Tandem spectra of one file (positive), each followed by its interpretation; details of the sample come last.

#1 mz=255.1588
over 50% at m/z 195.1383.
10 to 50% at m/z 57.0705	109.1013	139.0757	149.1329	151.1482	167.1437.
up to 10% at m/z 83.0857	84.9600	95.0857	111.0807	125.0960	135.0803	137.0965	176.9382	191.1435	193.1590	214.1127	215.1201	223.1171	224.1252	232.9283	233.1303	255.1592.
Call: Ion C14H23O4+, likely [M+H]+ of C14H22O4; structure open. Confidence 0.90. RT 4.8 min.
Annotated peaks: 57.0705 C4H9+; 95.0857 C7H11+; 109.1013 C8H13+; 137.0965 C9H13O+; 139.0757 C8H11O2+; 149.1329 C11H17+; 151.1482 C11H19+; 167.1437 C11H19O+ (loss of C3H4O3); 191.1435 C13H19O+ (loss of CH2O2 + H2O); 195.1383 C12H19O2+ (loss of C2H4O2); 255.1592 precursor

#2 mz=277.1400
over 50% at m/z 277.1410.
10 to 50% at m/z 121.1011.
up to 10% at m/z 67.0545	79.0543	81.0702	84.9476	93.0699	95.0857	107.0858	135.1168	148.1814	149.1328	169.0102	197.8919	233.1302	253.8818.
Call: Ion C14H22NaO4+, likely [M+Na]+ of C14H22O4; structure open. A better scan would help confirm this. Confidence 0.76. RT 4.8 min.
Annotated peaks: 67.0545 C5H7+; 79.0543 C6H7+; 81.0702 C6H9+; 93.0699 C7H9+; 95.0857 C7H11+; 107.0858 C8H11+; 121.1011 C9H13+; 135.1168 C10H15+; 149.1328 C11H17+; 277.1410 precursor

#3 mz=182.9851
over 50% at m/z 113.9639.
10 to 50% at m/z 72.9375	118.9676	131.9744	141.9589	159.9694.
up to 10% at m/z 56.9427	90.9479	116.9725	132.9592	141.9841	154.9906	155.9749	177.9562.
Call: Likely inorganic or metal-containing ion. Confidence 0.80. RT 4.8 min.

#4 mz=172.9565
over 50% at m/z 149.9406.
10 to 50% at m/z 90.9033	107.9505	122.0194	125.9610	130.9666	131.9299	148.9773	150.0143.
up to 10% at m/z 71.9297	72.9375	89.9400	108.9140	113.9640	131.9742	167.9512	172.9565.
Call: Likely inorganic or metal-containing ion. Confidence 0.80. RT 4.8 min.

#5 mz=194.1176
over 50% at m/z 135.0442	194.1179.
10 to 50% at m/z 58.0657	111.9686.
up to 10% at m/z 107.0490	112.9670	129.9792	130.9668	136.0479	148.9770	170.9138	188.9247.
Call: The ion is C11H16NO2+. A better scan would help confirm this. Confidence 0.97. RT 4.9 min.
Annotated peaks: 58.0657 C3H8N+; 135.0442 C8H7O2+ (loss of C3H9N); 194.1179 precursor
Ranked candidates for C11H16NO2 [M]+: (4-carboxyphenyl)methyl-trimethylazanium, C[N+](C)(C)Cc1ccc(C(=O)O)cc1 47%; none of these 53%

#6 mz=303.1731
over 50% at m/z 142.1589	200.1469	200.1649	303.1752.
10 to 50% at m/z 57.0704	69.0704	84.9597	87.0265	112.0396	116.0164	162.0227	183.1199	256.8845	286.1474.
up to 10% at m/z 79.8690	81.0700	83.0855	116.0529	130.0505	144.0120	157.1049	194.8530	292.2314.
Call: [M+H]+ of C14H26N2O3S; probably 2-[(2-octyl-1,3-thiazolidine-4-carbonyl)amino]acetic acid, CCCCCCCCC1NC(C(=O)NCC(=O)O)CS1 or a near isomer. Class: Carboxylic acids and derivatives. Confidence 0.72. RT 4.9 min.
Annotated peaks: 57.0704 C4H9+; 69.0704 C5H9+; 81.0700 C6H9+; 83.0855 C6H11+; 87.0265 C4H7S+; 112.0396 C5H6NO2+; 116.0164 C4H6NOS+; 116.0529 C5H10NS+; 130.0505 C5H8NO3+; 142.1589 C9H20N+; 144.0120 C5H6NO2S+; 157.1049 C9H17S+; 162.0227 C5H8NO3S+; 183.1199 C11H19S+; 200.1469 C11H22NS+; 200.1649 C11H22NO2+; 286.1474 C14H24NO3S+ (loss of NH3); 303.1752 precursor
Ranked candidates for C14H26N2O3S [M+H]+: 2-[(2-octyl-1,3-thiazolidine-4-carbonyl)amino]acetic acid, CCCCCCCCC1NC(C(=O)NCC(=O)O)CS1 72%; none of these 28%

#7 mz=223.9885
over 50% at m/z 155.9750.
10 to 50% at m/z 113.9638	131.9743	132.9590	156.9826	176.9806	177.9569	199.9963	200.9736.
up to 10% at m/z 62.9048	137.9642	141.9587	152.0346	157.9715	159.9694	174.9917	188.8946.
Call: Likely inorganic or metal-containing ion. Confidence 0.80. RT 4.9 min.

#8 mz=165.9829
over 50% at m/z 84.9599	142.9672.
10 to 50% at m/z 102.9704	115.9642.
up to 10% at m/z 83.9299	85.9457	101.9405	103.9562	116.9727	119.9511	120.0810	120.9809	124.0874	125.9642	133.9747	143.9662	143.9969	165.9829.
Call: Likely inorganic or metal-containing ion. Confidence 0.80. RT 4.9 min.

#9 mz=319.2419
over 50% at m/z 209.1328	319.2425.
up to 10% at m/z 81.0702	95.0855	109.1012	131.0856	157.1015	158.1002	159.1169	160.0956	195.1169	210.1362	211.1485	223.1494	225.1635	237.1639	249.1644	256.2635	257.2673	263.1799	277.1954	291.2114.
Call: Ion formula probably C24H31+. A better scan would help confirm this. Confidence 0.74. RT 5.0 min.
Annotated peaks: 81.0702 C6H9+; 109.1012 C8H13+; 209.1328 C16H17+; 211.1485 C16H19+; 223.1494 C17H19+ (loss of C7H12); 237.1639 C18H21+ (loss of C6H10); 249.1644 C19H21+ (loss of C5H10); 263.1799 C20H23+ (loss of C4H8); 319.2425 precursor

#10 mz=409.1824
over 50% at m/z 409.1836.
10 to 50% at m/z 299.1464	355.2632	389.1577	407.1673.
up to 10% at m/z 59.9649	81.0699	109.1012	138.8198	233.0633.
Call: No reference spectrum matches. No formula scored well. Small ions: 109.1012 C8H13+, 81.0699 C6H9+. RT 5.0 min.

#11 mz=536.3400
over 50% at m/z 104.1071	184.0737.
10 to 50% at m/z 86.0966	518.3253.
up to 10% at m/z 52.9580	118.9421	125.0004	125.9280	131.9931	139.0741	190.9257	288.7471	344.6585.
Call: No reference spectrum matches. Candidate ion formulas, none certain: C24H51NNaO10+ 0.20. Small ions: 104.1071 C5H14NO+, 86.0966 C5H12N+. Commonly read as 104.1071 (choline), though other structures fit. RT 5.0 min.

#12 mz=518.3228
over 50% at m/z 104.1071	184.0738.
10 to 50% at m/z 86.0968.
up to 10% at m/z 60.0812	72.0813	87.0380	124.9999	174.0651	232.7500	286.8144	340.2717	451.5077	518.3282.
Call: Ion formula probably C24H50NNaO7P+. This ion alone may not settle the call. Confidence 0.68. RT 5.0 min.
Annotated peaks: 60.0812 C3H10N+; 86.0968 C5H12N+; 104.1071 C5H14NO+; 518.3282 precursor

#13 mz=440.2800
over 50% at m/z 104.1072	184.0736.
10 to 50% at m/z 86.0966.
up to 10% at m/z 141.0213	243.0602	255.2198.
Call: The ion is C20H43NO7P+. Class: Glycerophospholipids. Confidence 1.00. RT 5.0 min.
Annotated peaks: 86.0966 C5H12N+; 104.1072 C5H14NO+; 184.0736 C5H15NO4P+

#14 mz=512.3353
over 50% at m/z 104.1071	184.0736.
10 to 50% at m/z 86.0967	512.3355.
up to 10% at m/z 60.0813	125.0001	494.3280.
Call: Tentatively the lipid LPC 16:0;O (C24H50NO8P, [M+H]+). Confidence 0.99. RT 5.1 min.
Annotated peaks: 60.0813 C3H10N+; 86.0967 C5H12N+; 104.1071 C5H14NO+; 125.0001 C2H6O4P+; 184.0736 C5H15NO4P+; 512.3355 precursor

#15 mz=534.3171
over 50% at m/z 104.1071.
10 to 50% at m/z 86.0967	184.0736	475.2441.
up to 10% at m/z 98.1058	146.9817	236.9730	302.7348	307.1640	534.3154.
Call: Tentatively the lipid LPC 16:0;O (C24H50NO8P, [M+Na]+). Confidence 0.96. RT 5.1 min.
Annotated peaks: 86.0967 C5H12N+; 104.1071 C5H14NO+; 146.9817 C2H5NaO4P+; 475.2441 C21H41NaO8P+ (loss of C3H9N); 534.3154 precursor

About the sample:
Sample origin: Mus musculus
Instrument: Q Exactive
Preparation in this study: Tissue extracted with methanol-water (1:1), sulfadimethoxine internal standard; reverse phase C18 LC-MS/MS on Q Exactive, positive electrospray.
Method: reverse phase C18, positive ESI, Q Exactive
Extract: methanol-water (1:1)
Project: ABX 3D Mouse Plates 1-16
Accession: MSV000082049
